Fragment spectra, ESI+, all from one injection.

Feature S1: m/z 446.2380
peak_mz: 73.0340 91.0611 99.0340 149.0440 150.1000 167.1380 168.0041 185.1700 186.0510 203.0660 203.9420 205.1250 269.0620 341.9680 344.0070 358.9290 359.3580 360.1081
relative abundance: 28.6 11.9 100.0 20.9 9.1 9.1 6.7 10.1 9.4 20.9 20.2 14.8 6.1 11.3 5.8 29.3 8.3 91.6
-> Tentative composition C21H36NO9+. A better scan would help confirm this. Some main peaks are unassigned, so the spectrum may be mixed. Observed at 1967 s.

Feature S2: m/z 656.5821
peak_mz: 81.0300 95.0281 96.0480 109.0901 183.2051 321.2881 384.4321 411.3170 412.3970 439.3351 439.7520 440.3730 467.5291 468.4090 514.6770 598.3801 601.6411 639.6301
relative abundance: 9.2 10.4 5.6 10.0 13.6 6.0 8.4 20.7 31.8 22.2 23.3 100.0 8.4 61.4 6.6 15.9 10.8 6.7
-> Tentative composition C39H78NO6+. Observed at 1964 s.

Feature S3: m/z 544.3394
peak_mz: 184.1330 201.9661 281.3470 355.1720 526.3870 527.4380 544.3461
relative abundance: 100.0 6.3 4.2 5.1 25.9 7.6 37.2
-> Likely formula C28H50NO7P ([M+H]+, ion C28H51NO7P+). A better scan would help confirm this. (p = 0.73). Observed at 1966 s.

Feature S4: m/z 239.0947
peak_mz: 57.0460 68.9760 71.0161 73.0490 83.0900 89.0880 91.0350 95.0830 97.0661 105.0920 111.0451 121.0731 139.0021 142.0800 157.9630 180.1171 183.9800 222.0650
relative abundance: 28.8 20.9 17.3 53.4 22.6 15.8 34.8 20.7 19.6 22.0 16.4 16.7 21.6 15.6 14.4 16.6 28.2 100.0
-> Formula: undetermined. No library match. Observed at 1967 s.

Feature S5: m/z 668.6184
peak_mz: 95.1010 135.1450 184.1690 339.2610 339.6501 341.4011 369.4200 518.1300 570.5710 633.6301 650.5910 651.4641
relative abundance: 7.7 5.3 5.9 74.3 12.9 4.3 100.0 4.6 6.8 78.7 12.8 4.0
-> Tentative composition C41H82NO5+. Some main peaks are unassigned, so the spectrum may be mixed. Observed at 1968 s.

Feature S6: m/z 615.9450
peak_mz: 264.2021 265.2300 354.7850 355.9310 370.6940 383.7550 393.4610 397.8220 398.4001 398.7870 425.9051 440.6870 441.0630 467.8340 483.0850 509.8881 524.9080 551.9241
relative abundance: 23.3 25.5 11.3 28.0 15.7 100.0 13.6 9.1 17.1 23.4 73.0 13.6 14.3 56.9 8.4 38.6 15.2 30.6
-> Reads as inorganic or metal-containing ion. (p = 0.65). Observed at 1967 s.

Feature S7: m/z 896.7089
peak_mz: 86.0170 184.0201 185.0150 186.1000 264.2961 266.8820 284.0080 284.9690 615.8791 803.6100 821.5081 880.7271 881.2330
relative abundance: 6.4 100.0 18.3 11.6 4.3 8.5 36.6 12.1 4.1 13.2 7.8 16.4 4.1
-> Tentative composition C52H99NO8P+. A better scan would help confirm this. Observed at 1965 s.

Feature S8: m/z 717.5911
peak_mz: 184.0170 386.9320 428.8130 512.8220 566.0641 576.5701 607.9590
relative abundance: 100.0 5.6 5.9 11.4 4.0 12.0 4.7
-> Neutral losses: C2H8NO4P to 576.5701. Tentative composition C40H82N2O6P+. Observed at 1963 s.

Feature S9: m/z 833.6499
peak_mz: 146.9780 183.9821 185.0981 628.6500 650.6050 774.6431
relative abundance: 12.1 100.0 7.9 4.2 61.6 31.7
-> Tentative composition C48H90NaO9+. Another ion of the same compound would help confirm this. Observed at 1963 s.

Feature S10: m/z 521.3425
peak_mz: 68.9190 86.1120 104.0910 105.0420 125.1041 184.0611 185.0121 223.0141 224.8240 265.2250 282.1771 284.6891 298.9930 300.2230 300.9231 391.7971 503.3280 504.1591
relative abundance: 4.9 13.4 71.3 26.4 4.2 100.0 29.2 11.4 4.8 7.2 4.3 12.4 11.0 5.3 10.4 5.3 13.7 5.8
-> Tentative composition C26H51NO7P+. The selected precursor is its M+1 isotope peak. Observed at 1965 s.

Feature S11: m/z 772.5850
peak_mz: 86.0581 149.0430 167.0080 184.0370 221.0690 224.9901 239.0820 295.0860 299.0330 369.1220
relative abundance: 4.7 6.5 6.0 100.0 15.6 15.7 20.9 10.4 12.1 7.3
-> Tentative composition C43H83NO8P+. Observed at 1968 s.

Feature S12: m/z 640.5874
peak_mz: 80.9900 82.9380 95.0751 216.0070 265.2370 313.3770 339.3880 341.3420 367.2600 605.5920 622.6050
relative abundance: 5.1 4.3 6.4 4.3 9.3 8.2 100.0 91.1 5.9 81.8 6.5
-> Tentative composition C39H78NO5+. Observed at 1966 s.

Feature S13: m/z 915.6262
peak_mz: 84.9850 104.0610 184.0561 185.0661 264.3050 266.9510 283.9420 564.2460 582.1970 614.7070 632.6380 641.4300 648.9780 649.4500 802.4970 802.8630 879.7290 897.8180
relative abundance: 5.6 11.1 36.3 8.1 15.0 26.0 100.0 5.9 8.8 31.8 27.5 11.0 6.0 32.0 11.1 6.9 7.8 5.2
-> Tentative composition C52H93KO8P+. Another ion of the same compound would help confirm this. Some main peaks are unassigned, so the spectrum may be mixed. Observed at 1963 s.

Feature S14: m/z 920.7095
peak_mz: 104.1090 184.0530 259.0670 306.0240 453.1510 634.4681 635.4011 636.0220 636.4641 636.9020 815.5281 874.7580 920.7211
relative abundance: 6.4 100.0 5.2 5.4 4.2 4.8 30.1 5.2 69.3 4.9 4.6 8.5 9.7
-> Tentative composition C54H99NO8P+. A better scan would help confirm this. Observed at 1964 s.

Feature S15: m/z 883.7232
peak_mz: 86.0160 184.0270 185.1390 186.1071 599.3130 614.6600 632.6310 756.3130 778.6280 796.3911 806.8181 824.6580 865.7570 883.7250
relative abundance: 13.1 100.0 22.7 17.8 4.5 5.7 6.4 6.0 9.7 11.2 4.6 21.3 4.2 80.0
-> Tentative composition C51H100N2O7P+. Another ion of the same compound would help confirm this. (p = 0.52). Observed at 1968 s.

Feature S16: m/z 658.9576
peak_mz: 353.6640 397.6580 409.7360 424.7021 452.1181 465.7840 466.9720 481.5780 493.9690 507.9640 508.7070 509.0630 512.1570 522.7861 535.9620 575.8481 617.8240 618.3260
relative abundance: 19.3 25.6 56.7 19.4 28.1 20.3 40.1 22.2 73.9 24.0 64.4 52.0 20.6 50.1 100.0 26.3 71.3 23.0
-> Reads as inorganic or metal-containing ion. (p = 0.65). Observed at 1963 s.

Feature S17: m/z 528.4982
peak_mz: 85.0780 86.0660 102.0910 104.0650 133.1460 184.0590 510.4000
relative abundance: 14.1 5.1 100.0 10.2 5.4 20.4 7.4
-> Tentative composition C32H66NO4+. (p = 0.79). Observed at 1967 s.

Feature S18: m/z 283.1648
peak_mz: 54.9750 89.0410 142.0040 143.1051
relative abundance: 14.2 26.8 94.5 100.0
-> Tentative composition C14H23N2O4+. A better scan would help confirm this. Some main peaks are unassigned, so the spectrum may be mixed. Observed at 1966 s.

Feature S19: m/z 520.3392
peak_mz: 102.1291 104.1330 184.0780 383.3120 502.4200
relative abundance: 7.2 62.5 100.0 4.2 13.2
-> Tentative composition C26H51NO7P+. Some main peaks are unassigned, so the spectrum may be mixed. Observed at 1963 s.

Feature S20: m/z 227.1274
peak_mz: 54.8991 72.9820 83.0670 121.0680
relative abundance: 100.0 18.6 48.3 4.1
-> Tentative composition C12H19O4+. A better scan would help confirm this. Some main peaks are unassigned, so the spectrum may be mixed. Observed at 1963 s.

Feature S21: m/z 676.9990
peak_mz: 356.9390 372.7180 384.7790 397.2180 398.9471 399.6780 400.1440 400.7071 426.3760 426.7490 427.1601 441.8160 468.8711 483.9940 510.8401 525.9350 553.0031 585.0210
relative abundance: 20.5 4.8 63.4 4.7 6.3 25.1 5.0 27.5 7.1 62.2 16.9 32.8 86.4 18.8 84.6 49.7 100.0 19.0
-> Reads as inorganic or metal-containing ion. (p = 0.65). Observed at 1968 s.

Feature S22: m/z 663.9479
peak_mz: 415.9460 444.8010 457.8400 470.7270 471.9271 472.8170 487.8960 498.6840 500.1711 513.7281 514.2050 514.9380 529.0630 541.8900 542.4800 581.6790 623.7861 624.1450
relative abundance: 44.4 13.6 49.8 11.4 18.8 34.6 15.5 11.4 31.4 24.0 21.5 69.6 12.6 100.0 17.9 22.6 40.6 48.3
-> Reads as inorganic or metal-containing ion. (p = 0.65). Observed at 1969 s.

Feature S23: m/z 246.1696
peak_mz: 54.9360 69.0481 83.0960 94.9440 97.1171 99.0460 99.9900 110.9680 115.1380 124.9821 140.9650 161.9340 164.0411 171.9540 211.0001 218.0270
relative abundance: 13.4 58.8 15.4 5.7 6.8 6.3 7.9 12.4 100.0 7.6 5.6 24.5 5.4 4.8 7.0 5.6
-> Tentative composition C12H24NO4+. A better scan would help confirm this. Some main peaks are unassigned, so the spectrum may be mixed. Observed at 1967 s.

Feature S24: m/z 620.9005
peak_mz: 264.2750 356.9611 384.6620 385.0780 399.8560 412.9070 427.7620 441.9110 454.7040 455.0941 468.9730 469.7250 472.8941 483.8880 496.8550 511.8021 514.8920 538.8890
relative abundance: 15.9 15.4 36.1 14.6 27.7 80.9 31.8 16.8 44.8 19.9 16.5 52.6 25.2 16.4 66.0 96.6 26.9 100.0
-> Reads as inorganic or metal-containing ion. (p = 0.65). Observed at 1965 s.

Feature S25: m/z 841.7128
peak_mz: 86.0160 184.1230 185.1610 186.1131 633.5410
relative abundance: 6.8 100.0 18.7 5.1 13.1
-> Tentative composition C49H98N2O6P+. A better scan would help confirm this. Observed at 1967 s.

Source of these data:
Sample origin: Homo sapiens
MS platform: Orbitrap Eclipse
Material: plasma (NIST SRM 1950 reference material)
Method: MS/MS in quadrupole linear ion trap
Dataset: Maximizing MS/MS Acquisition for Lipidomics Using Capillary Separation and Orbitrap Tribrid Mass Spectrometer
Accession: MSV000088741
